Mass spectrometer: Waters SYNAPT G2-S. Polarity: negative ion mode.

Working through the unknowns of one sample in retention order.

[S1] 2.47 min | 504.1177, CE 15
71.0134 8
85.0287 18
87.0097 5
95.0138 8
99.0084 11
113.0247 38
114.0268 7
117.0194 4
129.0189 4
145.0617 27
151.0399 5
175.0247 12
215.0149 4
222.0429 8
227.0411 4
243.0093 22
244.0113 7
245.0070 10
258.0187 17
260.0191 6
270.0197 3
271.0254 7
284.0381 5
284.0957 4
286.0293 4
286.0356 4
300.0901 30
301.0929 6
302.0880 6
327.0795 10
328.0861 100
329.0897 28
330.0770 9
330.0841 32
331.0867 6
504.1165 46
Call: Losses from the precursor: C6H8O6 to 328.0861. No confident formula. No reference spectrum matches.

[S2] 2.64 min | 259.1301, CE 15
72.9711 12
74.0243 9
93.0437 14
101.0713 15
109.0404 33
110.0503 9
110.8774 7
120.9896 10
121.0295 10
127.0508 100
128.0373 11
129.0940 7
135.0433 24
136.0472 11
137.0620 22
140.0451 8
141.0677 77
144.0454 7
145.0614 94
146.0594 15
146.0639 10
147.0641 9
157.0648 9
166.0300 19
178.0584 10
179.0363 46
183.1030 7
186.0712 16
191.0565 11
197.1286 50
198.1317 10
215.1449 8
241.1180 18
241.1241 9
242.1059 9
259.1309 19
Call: C11H19N2O5-; most likely C11H20N2O5 as [M-H]-. No structure assigned. Likely class: Carboxylic acids and derivatives.
Annotated peaks: 74.0243 C2H4NO2-; 101.0713 C4H9N2O-; 109.0404 C5H5N2O-; 121.0295 C7H5O2-; 127.0508 C5H7N2O2-; 137.0620 C8H9O2-; 141.0677 C6H9N2O2-; 144.0454 C9H6NO-; 145.0614 C5H9N2O3-; 183.1030 C10H15O3-; 197.1286 C10H17N2O2-; 241.1180 C11H17N2O4-; 259.1309 C11H19N2O5- precursor
Chance of each structure for C11H20N2O5 [M-H]-: 5-amino-2-[(2-butoxyacetyl)amino]-5-oxopentanoic acid, CCCCOCC(=O)NC(CCC(N)=O)C(=O)O 9%; NC(=O)CCC(NC(=O)CCCCCO)C(=O)O (in silico) 3%; not listed 88%

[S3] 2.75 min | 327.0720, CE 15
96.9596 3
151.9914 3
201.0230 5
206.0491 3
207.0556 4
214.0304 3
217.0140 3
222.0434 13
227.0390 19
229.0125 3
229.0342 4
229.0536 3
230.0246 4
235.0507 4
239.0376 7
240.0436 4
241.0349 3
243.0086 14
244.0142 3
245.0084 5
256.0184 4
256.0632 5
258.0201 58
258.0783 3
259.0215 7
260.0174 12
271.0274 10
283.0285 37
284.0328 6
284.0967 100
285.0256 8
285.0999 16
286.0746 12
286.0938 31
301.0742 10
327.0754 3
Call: Composition C14H15O9-; not identified further. This scan alone may not settle the call. Some main peaks are unassigned, so the spectrum may be mixed.
